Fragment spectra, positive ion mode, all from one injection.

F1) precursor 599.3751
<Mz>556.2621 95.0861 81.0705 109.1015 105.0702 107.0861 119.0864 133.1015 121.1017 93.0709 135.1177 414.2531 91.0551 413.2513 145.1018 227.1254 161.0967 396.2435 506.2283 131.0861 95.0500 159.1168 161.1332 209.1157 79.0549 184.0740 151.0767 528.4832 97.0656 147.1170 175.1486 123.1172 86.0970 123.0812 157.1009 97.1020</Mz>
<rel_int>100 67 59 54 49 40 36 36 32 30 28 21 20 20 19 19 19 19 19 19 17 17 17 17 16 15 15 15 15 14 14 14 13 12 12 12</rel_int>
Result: Fragments with one fitting formula: 161.1332 C12H17+, 159.1168 C12H15+, 147.1170 C11H15+, 145.1018 C11H13+, 135.1177 C10H15+, 133.1015 C10H13+, 131.0861 C10H11+, 123.1172 C9H15+, 123.0812 C8H11O+, 121.1017 C9H13+, 109.1015 C8H13+, 107.0861 C8H11+, 105.0702 C8H9+, 95.0861 C7H11+, 86.0970 C5H12N+, 81.0705 C6H9+, 79.0549 C6H7+. No confident formula. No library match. RT 745 s.

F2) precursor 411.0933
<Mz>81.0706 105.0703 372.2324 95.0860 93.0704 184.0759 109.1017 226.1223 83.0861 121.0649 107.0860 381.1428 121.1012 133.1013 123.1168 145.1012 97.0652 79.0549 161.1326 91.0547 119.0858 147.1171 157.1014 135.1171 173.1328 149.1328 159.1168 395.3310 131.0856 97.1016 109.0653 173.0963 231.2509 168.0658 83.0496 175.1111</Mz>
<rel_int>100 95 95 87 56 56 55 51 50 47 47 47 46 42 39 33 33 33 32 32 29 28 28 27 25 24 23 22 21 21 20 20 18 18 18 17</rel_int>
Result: Fragments with one fitting formula: 173.1328 C13H17+, 168.0658 C8H10NO3+, 161.1326 C12H17+, 159.1168 C12H15+, 157.1014 C12H13+, 149.1328 C11H17+, 147.1171 C11H15+, 145.1012 C11H13+, 135.1171 C10H15+, 133.1013 C10H13+, 131.0856 C10H11+, 123.1168 C9H15+, 121.1012 C9H13+, 121.0649 C8H9O+, 119.0858 C9H11+, 109.1017 C8H13+, 109.0653 C7H9O+, 107.0860 C8H11+, 105.0703 C8H9+, 97.1016 C7H13+, 97.0652 C6H9O+, 95.0860 C7H11+, 93.0704 C7H9+, 91.0547 C7H7+, 83.0861 C6H11+, 83.0496 C5H7O+, 81.0706 C6H9+, 79.0549 C6H7+. No confident formula. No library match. RT 746 s.

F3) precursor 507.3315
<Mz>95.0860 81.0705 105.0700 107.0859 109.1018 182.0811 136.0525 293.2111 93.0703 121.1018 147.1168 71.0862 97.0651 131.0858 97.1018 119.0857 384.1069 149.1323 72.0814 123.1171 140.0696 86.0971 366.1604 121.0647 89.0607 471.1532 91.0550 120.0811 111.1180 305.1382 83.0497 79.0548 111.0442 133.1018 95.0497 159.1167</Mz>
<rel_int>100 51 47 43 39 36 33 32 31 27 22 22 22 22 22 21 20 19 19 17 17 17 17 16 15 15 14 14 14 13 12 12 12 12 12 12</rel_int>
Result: Fragments with one fitting formula: 159.1167 C12H15+, 149.1323 C11H17+, 147.1168 C11H15+, 133.1018 C10H13+, 131.0858 C10H11+, 123.1171 C9H15+, 121.1018 C9H13+, 121.0647 C8H9O+, 120.0811 C8H10N+, 119.0857 C9H11+, 111.0442 C6H7O2+, 109.1018 C8H13+, 107.0859 C8H11+, 105.0700 C8H9+, 97.1018 C7H13+, 97.0651 C6H9O+, 95.0860 C7H11+, 95.0497 C6H7O+, 93.0703 C7H9+, 86.0971 C5H12N+, 83.0497 C5H7O+, 81.0705 C6H9+, 79.0548 C6H7+, 72.0814 C4H10N+, 71.0862 C5H11+. No confident formula. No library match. RT 746 s.

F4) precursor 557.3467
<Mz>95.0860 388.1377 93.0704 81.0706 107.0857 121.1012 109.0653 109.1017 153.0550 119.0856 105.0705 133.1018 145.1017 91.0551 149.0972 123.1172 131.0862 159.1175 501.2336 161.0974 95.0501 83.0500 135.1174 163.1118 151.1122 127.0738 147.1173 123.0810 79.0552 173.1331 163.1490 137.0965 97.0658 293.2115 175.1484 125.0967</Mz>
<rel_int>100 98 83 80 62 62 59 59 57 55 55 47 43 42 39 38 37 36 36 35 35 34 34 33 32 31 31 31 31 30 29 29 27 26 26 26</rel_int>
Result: Ion C33H49O7+, likely [M+H]+ of C33H48O7; structure open. RT 747 s.
Possible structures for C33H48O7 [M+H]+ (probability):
Kazusamycin, CCC(C=CC1OC(=O)C=CC1C)=CC(C)CC=CC(C)=CC(CO)C(=O)C(C)C(O)C(C)CC(C)=CC(=O)O (10%)
something else (90%)
Peaks:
m/z 79.0552 C6H7+
m/z 81.0706 C6H9+
m/z 83.0500 C5H7O+
m/z 91.0551 C7H7+
m/z 93.0704 C7H9+
m/z 95.0501 C6H7O+
m/z 95.0860 C7H11+
m/z 97.0658 C6H9O+
m/z 105.0705 C8H9+
m/z 107.0857 C8H11+
m/z 109.0653 C7H9O+
m/z 109.1017 C8H13+
m/z 119.0856 C9H11+
m/z 121.1012 C9H13+
m/z 123.0810 C8H11O+
m/z 123.1172 C9H15+
m/z 125.0967 C8H13O+
m/z 131.0862 C10H11+
m/z 133.1018 C10H13+
m/z 135.1174 C10H15+
m/z 137.0965 C9H13O+
m/z 145.1017 C11H13+
m/z 147.1173 C11H15+
m/z 149.0972 C10H13O+
m/z 151.1122 C10H15O+
m/z 153.0550 C8H9O3+
m/z 159.1175 C12H15+
m/z 161.0974 C11H13O+
m/z 163.1118 C11H15O+
m/z 163.1490 C12H19+
m/z 173.1331 C13H17+
m/z 175.1484 C13H19+
m/z 293.2115 C18H29O3+

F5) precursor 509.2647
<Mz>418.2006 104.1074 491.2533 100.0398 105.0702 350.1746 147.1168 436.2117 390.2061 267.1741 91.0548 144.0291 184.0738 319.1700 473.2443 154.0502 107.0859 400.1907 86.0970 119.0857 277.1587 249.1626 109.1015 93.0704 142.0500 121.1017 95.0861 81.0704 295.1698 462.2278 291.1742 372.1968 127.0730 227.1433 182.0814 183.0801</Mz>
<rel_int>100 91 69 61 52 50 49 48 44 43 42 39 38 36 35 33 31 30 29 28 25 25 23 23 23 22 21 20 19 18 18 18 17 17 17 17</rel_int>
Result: Precursor loses 2 H2O to 473.2443. Fragments with one fitting formula: 154.0502 C7H8NO3+, 147.1168 C11H15+, 142.0500 C6H8NO3+, 121.1017 C9H13+, 119.0857 C9H11+, 109.1015 C8H13+, 107.0859 C8H11+, 105.0702 C8H9+, 104.1074 C5H14NO+, 100.0398 C4H6NO2+, 95.0861 C7H11+, 93.0704 C7H9+, 91.0548 C7H7+, 86.0970 C5H12N+, 81.0704 C6H9+. No confident formula. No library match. RT 748 s.

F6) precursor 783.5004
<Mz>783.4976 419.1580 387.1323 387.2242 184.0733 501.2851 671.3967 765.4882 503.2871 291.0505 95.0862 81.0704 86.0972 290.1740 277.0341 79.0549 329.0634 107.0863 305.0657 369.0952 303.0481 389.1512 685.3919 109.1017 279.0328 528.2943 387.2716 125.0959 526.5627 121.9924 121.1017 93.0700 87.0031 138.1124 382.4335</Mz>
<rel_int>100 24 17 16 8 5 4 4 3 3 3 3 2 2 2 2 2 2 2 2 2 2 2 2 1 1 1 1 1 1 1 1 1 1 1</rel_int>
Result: Fragments with one fitting formula: 125.0959 C8H13O+, 109.1017 C8H13+, 107.0863 C8H11+, 95.0862 C7H11+, 81.0704 C6H9+, 79.0549 C6H7+. No confident formula. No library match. RT 752 s.

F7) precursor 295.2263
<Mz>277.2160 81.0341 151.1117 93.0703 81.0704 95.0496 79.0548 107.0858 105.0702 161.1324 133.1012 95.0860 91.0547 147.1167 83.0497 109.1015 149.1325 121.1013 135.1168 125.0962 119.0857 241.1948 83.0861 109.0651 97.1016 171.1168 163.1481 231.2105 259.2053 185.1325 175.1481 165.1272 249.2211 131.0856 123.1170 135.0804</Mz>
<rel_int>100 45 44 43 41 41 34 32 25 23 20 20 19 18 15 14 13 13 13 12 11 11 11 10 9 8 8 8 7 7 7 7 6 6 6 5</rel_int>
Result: Tentatively the lipid FA 18:3;O (C18H30O3, [M+H]+). RT 757 s.
Peaks:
m/z 79.0548 C6H7+
m/z 81.0341 C5H5O+
m/z 81.0704 C6H9+
m/z 83.0497 C5H7O+
m/z 83.0861 C6H11+
m/z 91.0547 C7H7+
m/z 93.0703 C7H9+
m/z 95.0496 C6H7O+
m/z 95.0860 C7H11+
m/z 97.1016 C7H13+
m/z 105.0702 C8H9+
m/z 107.0858 C8H11+
m/z 109.0651 C7H9O+
m/z 109.1015 C8H13+
m/z 119.0857 C9H11+
m/z 121.1013 C9H13+
m/z 123.1170 C9H15+
m/z 125.0962 C8H13O+
m/z 131.0856 C10H11+
m/z 133.1012 C10H13+
m/z 135.0804 C9H11O+
m/z 135.1168 C10H15+
m/z 147.1167 C11H15+
m/z 149.1325 C11H17+
m/z 151.1117 C10H15O+
m/z 161.1324 C12H17+
m/z 163.1481 C12H19+
m/z 165.1272 C11H17O+
m/z 175.1481 C13H19+
m/z 231.2105 C17H27+ (loss of CH2O2 + H2O)
m/z 241.1948 C18H25+ (loss of 3 H2O)
m/z 249.2211 C17H29O+ (loss of CH2O2)
m/z 259.2053 C18H27O+ (loss of 2 H2O)
m/z 277.2160 C18H29O2+ (loss of H2O)

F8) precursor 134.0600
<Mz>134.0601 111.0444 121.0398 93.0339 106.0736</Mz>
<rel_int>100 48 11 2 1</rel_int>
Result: Ion formula C8H8NO+; adduct and structure open. RT 757 s.

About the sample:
Listed for the study as a whole: Fungi, Bacteria, Eukaryota
Preparation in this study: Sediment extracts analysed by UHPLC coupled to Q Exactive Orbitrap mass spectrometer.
Material: ocean sediment
Method: UHPLC Q Exactive Orbitrap
Data set: Ocean Sediments
